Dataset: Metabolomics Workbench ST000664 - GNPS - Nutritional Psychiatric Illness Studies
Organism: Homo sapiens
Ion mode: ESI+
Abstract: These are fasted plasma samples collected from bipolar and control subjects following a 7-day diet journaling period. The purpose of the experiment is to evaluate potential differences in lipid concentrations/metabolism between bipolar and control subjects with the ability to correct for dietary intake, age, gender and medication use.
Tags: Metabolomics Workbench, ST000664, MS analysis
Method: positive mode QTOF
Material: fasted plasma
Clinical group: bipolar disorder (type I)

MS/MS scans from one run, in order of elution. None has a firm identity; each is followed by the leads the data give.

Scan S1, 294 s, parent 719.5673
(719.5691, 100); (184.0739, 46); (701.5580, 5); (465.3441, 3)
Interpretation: Likely formula C39H79N2O7P ([M+H]+, ion C39H80N2O7P+).
Assigned peaks: 184.0739 = C5H15NO4P+; 465.3441 = C23H50N2O5P+; 701.5580 = C39H78N2O6P+ loss of H2O; 719.5691 = precursor

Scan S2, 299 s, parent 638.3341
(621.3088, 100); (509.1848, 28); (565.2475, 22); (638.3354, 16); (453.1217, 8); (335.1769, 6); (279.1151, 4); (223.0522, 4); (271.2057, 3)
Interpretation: Best ion formula, uncertain: C33H54NO7P2+.
Possible structures for C33H50O7P2 [M+NH4]+ (probability): 0.39 CC(C)(C)c1ccc(OP2OCC3(CO2)COP(=O)(Oc2ccc(C(C)(C)C)cc2C(C)(C)C)OC3)c(C(C)(C)C)c1; 0.61 none of these
Assigned peaks: 279.1151 = C15H20O3P+; 453.1217 = C21H27O7P2+; 509.1848 = C25H35O7P2+; 565.2475 = C29H43O7P2+ loss of C4H11N; 621.3088 = C33H51O7P2+ loss of NH3; 638.3354 = precursor

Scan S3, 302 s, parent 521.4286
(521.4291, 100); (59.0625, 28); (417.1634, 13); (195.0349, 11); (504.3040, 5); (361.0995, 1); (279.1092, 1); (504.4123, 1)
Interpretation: Best ion formula, uncertain: C31H57N2O4+. Another ion of the same compound would help confirm this.

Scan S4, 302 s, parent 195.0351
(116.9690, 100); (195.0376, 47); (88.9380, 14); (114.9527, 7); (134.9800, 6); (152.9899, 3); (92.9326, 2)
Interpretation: Reads as inorganic or metal-containing ion.

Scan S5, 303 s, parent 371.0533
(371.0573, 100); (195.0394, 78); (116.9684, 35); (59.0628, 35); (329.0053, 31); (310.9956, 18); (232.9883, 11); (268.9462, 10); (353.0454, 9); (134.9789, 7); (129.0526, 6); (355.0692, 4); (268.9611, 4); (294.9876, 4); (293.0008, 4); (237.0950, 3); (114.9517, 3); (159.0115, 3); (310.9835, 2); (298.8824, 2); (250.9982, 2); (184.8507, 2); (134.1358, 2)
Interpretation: Reads as metal adduct ion. This scan alone may not settle the call.

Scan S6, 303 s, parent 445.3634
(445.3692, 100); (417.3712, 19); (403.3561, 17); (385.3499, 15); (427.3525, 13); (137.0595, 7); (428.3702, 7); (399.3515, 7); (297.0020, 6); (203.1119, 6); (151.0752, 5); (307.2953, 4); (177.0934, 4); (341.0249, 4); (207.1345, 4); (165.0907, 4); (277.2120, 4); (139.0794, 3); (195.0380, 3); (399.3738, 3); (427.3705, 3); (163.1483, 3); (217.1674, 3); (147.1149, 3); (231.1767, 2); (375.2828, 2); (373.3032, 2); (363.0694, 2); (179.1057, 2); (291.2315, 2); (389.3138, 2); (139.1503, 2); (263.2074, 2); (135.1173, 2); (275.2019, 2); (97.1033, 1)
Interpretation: Ion formula C29H49O3+; adduct and structure open. This scan alone may not settle the call.

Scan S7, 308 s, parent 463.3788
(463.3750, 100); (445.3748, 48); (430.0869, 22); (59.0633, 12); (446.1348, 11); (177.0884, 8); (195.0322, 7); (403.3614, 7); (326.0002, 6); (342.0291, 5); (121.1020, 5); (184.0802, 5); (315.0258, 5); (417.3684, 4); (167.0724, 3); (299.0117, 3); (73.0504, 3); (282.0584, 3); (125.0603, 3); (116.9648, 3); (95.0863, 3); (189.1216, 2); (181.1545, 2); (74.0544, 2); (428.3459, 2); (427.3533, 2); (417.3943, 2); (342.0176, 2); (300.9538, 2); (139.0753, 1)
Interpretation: Mass differences fit C2H4O2 to 403.3614. Fragments with one fitting formula: 121.1020 C9H13+, 95.0863 C7H11+. No confident formula. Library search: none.

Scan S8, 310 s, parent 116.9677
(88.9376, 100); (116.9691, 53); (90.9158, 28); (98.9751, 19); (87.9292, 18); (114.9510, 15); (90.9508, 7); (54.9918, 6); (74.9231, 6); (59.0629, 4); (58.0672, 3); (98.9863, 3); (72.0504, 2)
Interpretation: Reads as inorganic or metal-containing ion.

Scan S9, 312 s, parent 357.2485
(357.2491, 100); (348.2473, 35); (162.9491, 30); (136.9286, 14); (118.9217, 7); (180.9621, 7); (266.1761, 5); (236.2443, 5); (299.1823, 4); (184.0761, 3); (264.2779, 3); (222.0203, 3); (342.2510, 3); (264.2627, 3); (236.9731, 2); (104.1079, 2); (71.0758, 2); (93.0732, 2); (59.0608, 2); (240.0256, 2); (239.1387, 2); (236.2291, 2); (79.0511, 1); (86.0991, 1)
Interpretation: Fragments with one fitting formula: 104.1079 C5H14NO+, 59.0608 C2H7N2+. No confident formula. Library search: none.

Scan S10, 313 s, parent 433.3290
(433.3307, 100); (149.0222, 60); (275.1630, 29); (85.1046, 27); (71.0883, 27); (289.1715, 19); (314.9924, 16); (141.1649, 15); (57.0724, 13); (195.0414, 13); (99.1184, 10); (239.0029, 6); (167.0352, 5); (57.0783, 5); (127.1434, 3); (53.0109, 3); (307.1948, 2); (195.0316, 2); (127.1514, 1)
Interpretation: Ion formula C27H45O4+; adduct and structure open. This scan alone may not settle the call.

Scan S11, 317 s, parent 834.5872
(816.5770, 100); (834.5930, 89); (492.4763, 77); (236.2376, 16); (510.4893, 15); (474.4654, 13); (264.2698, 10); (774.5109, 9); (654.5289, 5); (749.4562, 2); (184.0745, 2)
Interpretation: Ion formula C44H84NO13+; adduct and structure open.
Assigned peaks: 236.2376 = C16H30N+; 264.2698 = C18H34N+; 474.4654 = C32H60NO+; 492.4763 = C32H62NO2+; 510.4893 = C32H64NO3+; 654.5289 = C38H72NO7+; 834.5930 = precursor

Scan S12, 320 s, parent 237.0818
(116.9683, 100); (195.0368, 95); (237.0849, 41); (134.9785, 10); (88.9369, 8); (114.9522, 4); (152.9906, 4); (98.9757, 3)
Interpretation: Probably not a sample metabolite as such: calcium adduct ion, CaC8H21O3S+.

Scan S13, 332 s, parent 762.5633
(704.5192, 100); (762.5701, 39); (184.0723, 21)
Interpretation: Probably PS O-35:1, C41H80NO9P, as [M+H]+.
Assigned peaks: 184.0723 = C9H12O4+•; 704.5192 = C38H75NO8P+ loss of C3H6O; 762.5701 = precursor

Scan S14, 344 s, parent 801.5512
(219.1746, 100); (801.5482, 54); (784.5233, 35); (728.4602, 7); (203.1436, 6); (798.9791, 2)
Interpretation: Tentatively Irganox 3114, CC(C)(C)c1cc(Cn2c(=O)n(Cc3cc(C(C)(C)C)c(O)c(C(C)(C)C)c3)c(=O)n(Cc3cc(C(C)(C)C)c(O)c(C(C)(C)C)c3)c2=O)cc(C(C)(C)C)c1O (C48H69N3O6, [M+NH4]+). Likely class: Benzene and substituted derivatives.
Possible structures for C48H69N3O6 [M+NH4]+ (probability): 0.66 Irganox 3114, CC(C)(C)c1cc(Cn2c(=O)n(Cc3cc(C(C)(C)C)c(O)c(C(C)(C)C)c3)c(=O)n(Cc3cc(C(C)(C)C)c(O)c(C(C)(C)C)c3)c2=O)cc(C(C)(C)C)c1O; 0.34 none of these
Assigned peaks: 203.1436 = C14H19O+; 219.1746 = C15H23O+; 728.4602 = C44H62N3O6+ loss of C4H11N; 784.5233 = C48H70N3O6+ loss of NH3; 801.5482 = precursor

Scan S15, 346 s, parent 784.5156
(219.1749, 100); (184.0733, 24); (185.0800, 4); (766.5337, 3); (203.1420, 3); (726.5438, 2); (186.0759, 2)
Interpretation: Tentatively Irganox 3114, CC(C)(C)c1cc(Cn2c(=O)n(Cc3cc(C(C)(C)C)c(O)c(C(C)(C)C)c3)c(=O)n(Cc3cc(C(C)(C)C)c(O)c(C(C)(C)C)c3)c2=O)cc(C(C)(C)C)c1O (C48H69N3O6, [M+H]+).
Possible structures for C48H69N3O6 [M+H]+ (probability): 0.60 Irganox 3114, CC(C)(C)c1cc(Cn2c(=O)n(Cc3cc(C(C)(C)C)c(O)c(C(C)(C)C)c3)c(=O)n(Cc3cc(C(C)(C)C)c(O)c(C(C)(C)C)c3)c2=O)cc(C(C)(C)C)c1O; 0.03 CC(C)(C)c1cc(Cn2c(=O)n(Cc3cc(C(C)(C)C)c(O)c(C(C)(C)C)c3)c(=O)n(Cc3ccc(C(C)(C)C)c(O)c3C(C)(C)C)c2=O)cc(C(C)(C)C)c1O; 0.37 none of these
Assigned peaks: 219.1749 = C15H23O+

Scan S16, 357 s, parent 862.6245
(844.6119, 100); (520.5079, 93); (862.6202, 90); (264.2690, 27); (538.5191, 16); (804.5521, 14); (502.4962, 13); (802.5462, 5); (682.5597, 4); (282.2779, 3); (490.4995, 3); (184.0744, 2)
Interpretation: A weak lead: Hex2Cer 34:1;O2, C46H87NO13, [M+H]+.
Assigned peaks: 264.2690 = C18H34N+; 502.4962 = C34H64NO+; 520.5079 = C34H66NO2+; 538.5191 = C34H68NO3+; 682.5597 = C40H76NO7+; 804.5521 = C42H78NO13+ loss of C4H10; 844.6119 = C46H86NO12+ loss of H2O; 862.6202 = precursor
